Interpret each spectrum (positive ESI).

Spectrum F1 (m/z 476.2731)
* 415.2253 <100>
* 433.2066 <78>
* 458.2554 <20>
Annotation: Ion formula C21H44NNaO7P+; adduct and structure open. A better scan would help confirm this. It comes off at 18.5 min.

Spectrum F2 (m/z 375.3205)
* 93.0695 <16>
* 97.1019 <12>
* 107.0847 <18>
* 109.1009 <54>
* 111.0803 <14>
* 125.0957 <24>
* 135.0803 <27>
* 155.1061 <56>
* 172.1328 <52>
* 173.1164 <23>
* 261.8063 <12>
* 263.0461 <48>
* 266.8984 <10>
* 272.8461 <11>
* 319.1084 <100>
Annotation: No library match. Formula: undetermined. By mass alone: 135.0803 C9H11O+, 109.1009 C8H13+, 107.0847 C8H11+. It comes off at 17.3 min.

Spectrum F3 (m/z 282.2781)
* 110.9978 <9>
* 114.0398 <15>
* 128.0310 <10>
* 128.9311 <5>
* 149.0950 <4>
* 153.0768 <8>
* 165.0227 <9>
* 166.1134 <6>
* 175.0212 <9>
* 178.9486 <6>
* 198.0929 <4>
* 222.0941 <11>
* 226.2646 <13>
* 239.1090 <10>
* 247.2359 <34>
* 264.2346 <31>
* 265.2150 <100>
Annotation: Ion formula probably C18H36NO+. A better scan would help confirm this. It comes off at 19.0 min.

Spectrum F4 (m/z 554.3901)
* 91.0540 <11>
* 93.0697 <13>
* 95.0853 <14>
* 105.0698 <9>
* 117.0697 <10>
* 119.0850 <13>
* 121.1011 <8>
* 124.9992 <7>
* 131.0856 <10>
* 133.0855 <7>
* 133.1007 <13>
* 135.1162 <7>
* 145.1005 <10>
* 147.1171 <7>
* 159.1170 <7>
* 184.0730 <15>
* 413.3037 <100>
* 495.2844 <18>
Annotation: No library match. Formula: undetermined. By mass alone: 133.1007 C10H13+, 95.0853 C7H11+, 93.0697 C7H9+. It comes off at 18.0 min.

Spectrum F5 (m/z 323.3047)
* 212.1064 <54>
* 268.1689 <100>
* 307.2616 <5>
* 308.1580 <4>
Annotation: Ion formula probably C20H39N2O+. A better scan would help confirm this. Much of the strong signal is not assigned to this ion. It comes off at 17.5 min.

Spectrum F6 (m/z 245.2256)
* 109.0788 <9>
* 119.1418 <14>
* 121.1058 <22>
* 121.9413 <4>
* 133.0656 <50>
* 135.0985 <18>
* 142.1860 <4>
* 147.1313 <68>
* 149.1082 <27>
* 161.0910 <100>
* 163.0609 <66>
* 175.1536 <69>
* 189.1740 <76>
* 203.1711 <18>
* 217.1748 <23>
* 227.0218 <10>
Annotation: Ion formula C18H29+; adduct and structure open. A better scan would help confirm this. Much of the strong signal is not assigned to this ion. It comes off at 15.8 min.

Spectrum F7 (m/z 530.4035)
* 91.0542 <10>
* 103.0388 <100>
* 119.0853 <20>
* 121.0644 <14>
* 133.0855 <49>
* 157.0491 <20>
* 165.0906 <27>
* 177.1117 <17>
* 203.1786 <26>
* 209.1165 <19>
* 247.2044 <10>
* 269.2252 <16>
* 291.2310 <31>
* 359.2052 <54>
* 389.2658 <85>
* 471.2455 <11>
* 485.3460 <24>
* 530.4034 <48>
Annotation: Fragments: 485.3460 C27H49O7+, 359.2052 C18H31O7+, 291.2310 C19H31O2+, 203.1786 C15H23+, 165.0906 C10H13O2+, 103.0388 C4H7O3+. Likely formula C29H52O7 ([M+NH4]+, ion C29H56NO7+). (p = 0.71). It comes off at 16.3 min.
Chance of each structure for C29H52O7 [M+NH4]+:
CCCCCCCCCc1ccc(OCCOCCOCCOCCOCCOCCOCC)cc1, p=7%
CCCCCCCCCCCc1ccc(OCCOCCOCCOCCOCCOCCO)cc1 (in silico), p=3%
CC(C)OCCOCCOCCOCCOCCOCCOc1ccc(C(C)(C)CC(C)(C)C)cc1 (in silico), p=3%
something else, p=87%

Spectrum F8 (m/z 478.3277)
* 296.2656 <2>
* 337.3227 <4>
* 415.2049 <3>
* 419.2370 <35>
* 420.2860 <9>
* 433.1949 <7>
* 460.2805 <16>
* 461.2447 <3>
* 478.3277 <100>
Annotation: Ion formula C24H49NO6P+; adduct and structure open. A better scan would help confirm this. It comes off at 17.0 min.

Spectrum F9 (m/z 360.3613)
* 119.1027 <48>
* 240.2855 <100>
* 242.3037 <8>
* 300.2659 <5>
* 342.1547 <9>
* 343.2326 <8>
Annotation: Ion formula C25H46N+; adduct and structure open. A better scan would help confirm this. Much of the strong signal is not assigned to this ion. It comes off at 17.6 min.

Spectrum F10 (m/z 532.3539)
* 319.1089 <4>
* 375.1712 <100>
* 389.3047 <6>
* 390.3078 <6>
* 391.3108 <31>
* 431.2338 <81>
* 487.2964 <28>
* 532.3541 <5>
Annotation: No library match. Tentative formulas, best first: C30H50N3O3S+ (100% of fragment height). Neutral losses: C2H7N to 487.2964. It comes off at 18.9 min.

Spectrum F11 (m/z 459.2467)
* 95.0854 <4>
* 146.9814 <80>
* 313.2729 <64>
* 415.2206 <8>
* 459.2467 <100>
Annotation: [M+Na]+ of C21H41O7P; a weak lead is C=COP(=O)(O)OCC(O)COC(=O)CCCCCCCCCCCCCCC or something close to it. (p = 0.51). It comes off at 17.9 min.
Chance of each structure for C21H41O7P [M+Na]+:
C=COP(=O)(O)OCC(O)COC(=O)CCCCCCCCCCCCCCC, p=25%
CCCCCCCCCCCCCCCC(=O)OCC(O)COP1(=O)OCCO1 (in silico), p=10%
something else, p=65%

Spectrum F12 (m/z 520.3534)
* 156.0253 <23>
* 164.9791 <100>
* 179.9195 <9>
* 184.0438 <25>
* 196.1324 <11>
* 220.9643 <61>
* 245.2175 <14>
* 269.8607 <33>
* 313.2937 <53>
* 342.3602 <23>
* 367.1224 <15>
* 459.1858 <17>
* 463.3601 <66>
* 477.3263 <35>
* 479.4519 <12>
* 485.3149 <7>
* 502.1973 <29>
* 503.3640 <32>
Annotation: Ion formula probably C30H51NO4P+. A better scan would help confirm this. It comes off at 18.9 min.

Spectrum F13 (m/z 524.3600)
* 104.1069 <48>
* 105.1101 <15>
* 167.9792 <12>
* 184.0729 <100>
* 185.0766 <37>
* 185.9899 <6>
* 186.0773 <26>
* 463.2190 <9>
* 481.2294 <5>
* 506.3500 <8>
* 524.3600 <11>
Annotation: Ion formula C26H53NO7P+; adduct and structure open. Class: Glycerophospholipids. The selected precursor is its M+2 isotope peak. (p = 0.95). It comes off at 18.8 min.

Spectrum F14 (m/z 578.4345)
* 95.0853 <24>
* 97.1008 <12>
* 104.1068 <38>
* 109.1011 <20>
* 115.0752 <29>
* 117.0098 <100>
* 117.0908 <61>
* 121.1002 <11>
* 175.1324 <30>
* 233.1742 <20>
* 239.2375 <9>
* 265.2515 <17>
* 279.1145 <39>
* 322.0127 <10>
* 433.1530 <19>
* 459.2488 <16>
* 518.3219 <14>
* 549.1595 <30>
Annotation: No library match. Formula: undetermined. By mass alone: 117.0908 C6H13O2+, 115.0752 C6H11O2+, 104.1068 C5H14NO+. Possible markers: 104.1068 (choline). It comes off at 18.2 min.

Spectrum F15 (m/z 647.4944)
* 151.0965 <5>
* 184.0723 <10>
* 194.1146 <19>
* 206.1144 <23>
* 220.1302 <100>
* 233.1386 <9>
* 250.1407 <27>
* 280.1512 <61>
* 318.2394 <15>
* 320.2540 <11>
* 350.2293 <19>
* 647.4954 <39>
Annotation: Fragment formulas: 280.1512 C13H23NNaO4+, 250.1407 C12H21NNaO3+, 220.1302 C11H19NNaO2+. Likely formula C36H68N2O6 ([M+Na]+, ion C36H68N2NaO6+). (p = 0.76). It comes off at 18.4 min.

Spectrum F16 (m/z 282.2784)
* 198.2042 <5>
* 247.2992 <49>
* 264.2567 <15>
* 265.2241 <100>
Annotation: Ion formula probably C18H36NO+. Much of the strong signal is not assigned to this ion. It comes off at 16.0 min.

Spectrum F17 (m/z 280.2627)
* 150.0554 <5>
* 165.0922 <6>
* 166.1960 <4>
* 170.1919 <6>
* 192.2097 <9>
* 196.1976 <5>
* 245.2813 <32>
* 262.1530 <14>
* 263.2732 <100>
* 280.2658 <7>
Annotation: Ion formula C18H34NO+; adduct and structure open. A better scan would help confirm this. Much of the strong signal is not assigned to this ion. It comes off at 18.8 min.

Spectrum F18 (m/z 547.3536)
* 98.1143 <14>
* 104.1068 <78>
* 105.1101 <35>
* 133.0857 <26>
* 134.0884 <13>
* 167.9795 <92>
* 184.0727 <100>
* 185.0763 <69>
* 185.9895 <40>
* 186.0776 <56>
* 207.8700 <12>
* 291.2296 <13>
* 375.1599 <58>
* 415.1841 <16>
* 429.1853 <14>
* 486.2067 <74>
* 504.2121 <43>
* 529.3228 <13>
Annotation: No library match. Formula: undetermined. By mass alone: 133.0857 C6H13O3+, 104.1068 C5H14NO+. Possible markers: 133.0857 (polyethylene glycol unit), 104.1068 (choline). It comes off at 15.4 min.

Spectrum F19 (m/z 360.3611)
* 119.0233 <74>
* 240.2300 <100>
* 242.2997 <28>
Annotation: Ion formula C25H46N+; adduct and structure open. A better scan would help confirm this. It comes off at 18.6 min.

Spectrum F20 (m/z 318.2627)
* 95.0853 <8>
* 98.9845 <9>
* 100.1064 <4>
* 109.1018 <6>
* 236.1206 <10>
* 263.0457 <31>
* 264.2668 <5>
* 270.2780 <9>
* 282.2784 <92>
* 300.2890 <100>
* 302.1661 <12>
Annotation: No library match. Formula: undetermined. By mass alone: 109.1018 C8H13+, 95.0853 C7H11+. It comes off at 16.2 min.

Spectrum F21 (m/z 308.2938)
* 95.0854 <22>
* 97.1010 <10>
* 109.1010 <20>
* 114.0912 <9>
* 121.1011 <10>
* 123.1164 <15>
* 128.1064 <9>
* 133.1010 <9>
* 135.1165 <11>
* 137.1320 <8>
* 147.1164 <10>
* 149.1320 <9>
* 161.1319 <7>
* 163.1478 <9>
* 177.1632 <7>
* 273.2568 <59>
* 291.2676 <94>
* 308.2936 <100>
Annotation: Probably FA 20:2 amide, C20H37NO, as [M+H]+. (p = 0.88). It comes off at 16.4 min.

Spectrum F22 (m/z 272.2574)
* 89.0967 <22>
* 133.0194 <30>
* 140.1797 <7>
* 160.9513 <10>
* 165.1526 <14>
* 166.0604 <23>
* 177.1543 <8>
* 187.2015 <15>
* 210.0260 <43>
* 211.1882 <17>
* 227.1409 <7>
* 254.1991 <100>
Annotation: Ion formula probably C16H34NO2+. Much of the strong signal is not assigned to this ion. It comes off at 17.0 min.

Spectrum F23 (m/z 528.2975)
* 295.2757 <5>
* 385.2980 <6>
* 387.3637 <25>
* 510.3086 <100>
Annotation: Ion formula probably C27H45NO7P+. The selected precursor is its M+2 isotope peak. It comes off at 15.6 min.

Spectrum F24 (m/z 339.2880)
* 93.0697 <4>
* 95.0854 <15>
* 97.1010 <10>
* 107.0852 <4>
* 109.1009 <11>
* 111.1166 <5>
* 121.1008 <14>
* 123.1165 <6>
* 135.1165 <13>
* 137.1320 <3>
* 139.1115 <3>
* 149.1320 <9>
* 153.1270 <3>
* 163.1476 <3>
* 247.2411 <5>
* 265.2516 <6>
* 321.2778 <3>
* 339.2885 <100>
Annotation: Likely formula C21H40O4 ([M+H-H2O]+, ion C21H39O3+). (p = 0.84). It comes off at 18.6 min.

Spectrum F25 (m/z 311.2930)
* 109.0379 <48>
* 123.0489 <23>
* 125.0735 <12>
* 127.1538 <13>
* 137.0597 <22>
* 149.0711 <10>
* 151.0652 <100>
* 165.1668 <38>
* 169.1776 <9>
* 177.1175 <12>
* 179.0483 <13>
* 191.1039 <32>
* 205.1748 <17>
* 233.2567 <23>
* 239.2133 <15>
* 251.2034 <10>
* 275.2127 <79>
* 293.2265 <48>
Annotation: Ion formula probably C20H39O2+. Much of the strong signal is not assigned to this ion. It comes off at 18.2 min.

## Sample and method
Organism: Mus musculus
Mass spectrometer: LTQ Orbitrap Velos
Preparation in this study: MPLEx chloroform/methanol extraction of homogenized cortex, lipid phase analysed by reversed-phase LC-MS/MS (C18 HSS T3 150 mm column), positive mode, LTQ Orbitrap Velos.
Treatment: mock (PBS)
Strain: C57BL/6J
Time: 1 days
Method: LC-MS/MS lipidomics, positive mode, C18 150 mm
Material: brain cortex
Extract: MPLEx chloroform/methanol, lipid phase
Project: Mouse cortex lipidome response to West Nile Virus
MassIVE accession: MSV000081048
